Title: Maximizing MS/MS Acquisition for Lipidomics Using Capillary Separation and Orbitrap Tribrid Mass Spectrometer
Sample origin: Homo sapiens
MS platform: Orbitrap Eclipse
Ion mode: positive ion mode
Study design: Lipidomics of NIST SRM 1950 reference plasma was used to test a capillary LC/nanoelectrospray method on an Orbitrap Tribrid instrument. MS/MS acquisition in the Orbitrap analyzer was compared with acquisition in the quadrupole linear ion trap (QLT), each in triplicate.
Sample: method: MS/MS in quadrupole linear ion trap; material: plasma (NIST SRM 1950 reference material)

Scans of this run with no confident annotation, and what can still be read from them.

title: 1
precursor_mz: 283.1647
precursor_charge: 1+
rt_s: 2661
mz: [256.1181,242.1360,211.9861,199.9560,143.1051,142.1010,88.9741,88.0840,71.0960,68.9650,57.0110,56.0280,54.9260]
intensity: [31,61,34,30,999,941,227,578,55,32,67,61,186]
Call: Ion formula probably C14H23N2O4+. This scan alone may not settle the call. Much of the strong signal is not assigned to this ion.

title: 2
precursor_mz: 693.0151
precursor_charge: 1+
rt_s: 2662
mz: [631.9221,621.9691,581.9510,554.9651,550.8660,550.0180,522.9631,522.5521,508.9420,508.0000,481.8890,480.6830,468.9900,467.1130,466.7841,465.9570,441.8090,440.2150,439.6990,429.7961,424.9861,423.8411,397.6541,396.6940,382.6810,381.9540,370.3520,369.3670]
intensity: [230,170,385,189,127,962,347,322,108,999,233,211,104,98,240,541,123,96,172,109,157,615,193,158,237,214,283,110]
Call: Likely inorganic or metal-containing ion. Confidence 0.65.

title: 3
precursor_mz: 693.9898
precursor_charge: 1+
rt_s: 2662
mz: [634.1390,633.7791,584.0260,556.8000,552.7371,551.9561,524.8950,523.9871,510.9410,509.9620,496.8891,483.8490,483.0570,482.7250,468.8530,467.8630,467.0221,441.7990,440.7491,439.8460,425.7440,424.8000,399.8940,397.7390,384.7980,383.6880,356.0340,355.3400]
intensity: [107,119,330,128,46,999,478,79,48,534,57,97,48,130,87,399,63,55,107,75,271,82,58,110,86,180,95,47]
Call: Likely inorganic or metal-containing ion. Confidence 0.65.
